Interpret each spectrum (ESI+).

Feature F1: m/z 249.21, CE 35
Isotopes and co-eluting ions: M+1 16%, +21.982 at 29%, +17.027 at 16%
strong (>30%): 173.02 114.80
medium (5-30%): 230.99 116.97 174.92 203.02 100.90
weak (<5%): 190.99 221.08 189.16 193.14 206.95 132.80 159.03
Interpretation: Best ion formula, uncertain: C13H29O4+. The call may need more than this one scan. Retention 54.8 min.

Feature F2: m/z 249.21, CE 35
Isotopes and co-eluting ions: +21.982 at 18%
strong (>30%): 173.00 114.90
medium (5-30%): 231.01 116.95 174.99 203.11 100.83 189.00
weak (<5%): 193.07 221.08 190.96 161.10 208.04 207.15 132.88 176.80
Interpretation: Best ion formula, uncertain: C13H29O4+. The call may need more than this one scan. Retention 54.8 min.

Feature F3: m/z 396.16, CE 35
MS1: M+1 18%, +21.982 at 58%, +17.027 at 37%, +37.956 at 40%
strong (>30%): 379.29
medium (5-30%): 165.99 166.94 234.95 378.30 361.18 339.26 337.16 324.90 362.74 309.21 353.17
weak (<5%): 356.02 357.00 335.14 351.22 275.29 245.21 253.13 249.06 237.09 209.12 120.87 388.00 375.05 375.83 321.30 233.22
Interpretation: Best ion formula, uncertain: C19H26NO8+. The call may need more than this one scan. Retention 57.7 min.

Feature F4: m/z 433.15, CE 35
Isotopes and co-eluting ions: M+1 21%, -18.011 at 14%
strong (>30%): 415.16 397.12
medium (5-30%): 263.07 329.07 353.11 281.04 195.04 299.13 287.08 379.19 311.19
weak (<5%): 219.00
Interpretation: Best ion formula, uncertain: C22H25O9+. The call may need more than this one scan. Retention 51.9 min.

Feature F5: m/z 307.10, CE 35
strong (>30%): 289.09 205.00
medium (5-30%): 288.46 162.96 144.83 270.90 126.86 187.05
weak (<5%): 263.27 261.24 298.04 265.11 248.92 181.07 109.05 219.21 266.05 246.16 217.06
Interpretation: Best ion formula, uncertain: C12H19O9+. The call may need more than this one scan. Retention 57.2 min.

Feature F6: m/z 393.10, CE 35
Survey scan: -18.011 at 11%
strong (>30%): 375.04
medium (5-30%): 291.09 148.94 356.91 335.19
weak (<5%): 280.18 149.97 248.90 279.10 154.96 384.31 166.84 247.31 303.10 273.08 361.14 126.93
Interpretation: Best ion formula, uncertain: C15H21O12+. The call may need more than this one scan. Retention 54.4 min.

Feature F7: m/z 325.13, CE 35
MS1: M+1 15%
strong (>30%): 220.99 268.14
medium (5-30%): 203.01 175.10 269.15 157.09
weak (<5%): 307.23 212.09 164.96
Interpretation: Best ion formula, uncertain: C16H21O7+. The call may need more than this one scan. Retention 51.6 min.

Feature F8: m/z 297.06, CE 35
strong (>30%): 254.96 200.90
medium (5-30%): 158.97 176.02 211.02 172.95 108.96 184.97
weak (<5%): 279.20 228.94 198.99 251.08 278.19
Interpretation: Best ion formula, uncertain: C14H15Cl2N2O+. The call may need more than this one scan. Retention 55.0 min.

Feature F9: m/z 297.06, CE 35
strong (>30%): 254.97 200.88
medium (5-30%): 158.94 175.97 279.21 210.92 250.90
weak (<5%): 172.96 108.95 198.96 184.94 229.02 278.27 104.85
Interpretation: Best ion formula, uncertain: C14H15Cl2N2O+. The call may need more than this one scan. Retention 55.0 min.

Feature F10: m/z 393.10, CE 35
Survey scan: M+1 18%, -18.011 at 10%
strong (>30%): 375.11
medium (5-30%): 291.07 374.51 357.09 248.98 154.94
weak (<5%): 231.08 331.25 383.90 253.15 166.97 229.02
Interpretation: Best ion formula, uncertain: C15H21O12+. The call may need more than this one scan. Retention 52.4 min.

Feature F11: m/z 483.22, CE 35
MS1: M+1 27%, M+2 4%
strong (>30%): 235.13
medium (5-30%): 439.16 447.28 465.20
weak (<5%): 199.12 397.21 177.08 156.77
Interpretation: Best ion formula, uncertain: C24H35O10+. The call may need more than this one scan. Retention 51.8 min.

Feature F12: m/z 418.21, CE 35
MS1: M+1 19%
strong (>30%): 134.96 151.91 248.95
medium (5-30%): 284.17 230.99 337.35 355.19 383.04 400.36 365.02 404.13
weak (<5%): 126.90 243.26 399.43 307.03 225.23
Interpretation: Best ion formula, uncertain: C19H32NO9+. The call may need more than this one scan. Retention 56.0 min.

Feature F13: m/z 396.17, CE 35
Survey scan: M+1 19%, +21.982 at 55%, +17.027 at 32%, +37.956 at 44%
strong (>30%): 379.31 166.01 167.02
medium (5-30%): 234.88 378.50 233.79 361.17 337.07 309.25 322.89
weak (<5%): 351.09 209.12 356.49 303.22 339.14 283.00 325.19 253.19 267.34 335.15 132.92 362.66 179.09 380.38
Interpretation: Best ion formula, uncertain: C19H26NO8+. The call may need more than this one scan. Retention 57.6 min.

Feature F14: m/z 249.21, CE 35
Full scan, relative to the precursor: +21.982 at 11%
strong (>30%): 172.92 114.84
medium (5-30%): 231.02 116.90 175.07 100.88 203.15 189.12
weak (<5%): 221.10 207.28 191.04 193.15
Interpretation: Best ion formula, uncertain: C13H29O4+. The call may need more than this one scan. Retention 56.4 min.

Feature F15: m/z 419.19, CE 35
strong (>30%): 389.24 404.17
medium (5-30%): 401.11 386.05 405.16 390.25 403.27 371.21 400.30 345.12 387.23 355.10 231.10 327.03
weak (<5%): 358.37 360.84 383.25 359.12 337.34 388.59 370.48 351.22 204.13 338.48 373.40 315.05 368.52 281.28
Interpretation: Best ion formula, uncertain: C19H31O10+. The call may need more than this one scan. Retention 57.3 min.

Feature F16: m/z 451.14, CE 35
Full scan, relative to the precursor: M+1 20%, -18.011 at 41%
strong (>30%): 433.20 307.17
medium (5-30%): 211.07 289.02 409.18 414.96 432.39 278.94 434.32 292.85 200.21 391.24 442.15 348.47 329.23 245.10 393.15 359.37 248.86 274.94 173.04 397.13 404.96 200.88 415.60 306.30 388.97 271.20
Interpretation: Best ion formula, uncertain: C18H27O13+. The call may need more than this one scan. Retention 54.1 min.

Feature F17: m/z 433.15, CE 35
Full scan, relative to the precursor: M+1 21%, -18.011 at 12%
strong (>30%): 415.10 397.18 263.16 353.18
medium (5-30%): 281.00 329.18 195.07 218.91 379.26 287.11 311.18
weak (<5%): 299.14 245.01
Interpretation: Best ion formula, uncertain: C22H25O9+. The call may need more than this one scan. Retention 51.8 min.

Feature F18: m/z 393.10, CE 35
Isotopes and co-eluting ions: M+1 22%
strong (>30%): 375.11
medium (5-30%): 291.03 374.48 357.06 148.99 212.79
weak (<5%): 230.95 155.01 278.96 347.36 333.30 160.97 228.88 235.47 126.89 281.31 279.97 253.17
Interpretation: Best ion formula, uncertain: C15H21O12+. The call may need more than this one scan. Retention 53.1 min.

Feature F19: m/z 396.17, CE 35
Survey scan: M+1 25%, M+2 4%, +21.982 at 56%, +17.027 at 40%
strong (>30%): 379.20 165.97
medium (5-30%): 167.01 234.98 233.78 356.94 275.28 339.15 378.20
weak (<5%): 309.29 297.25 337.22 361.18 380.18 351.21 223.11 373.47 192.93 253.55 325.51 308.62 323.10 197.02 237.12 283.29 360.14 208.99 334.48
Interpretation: Best ion formula, uncertain: C19H26NO8+. The call may need more than this one scan. Retention 57.7 min.

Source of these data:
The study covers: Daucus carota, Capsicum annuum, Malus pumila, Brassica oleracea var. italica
Acquired on: LTQ-FT (Thermo Fisher Scientific)
Run details: organism: Citrus sinensis; tissue: peeled fruit; isolate: KDRI2022_SE62_KP011
Data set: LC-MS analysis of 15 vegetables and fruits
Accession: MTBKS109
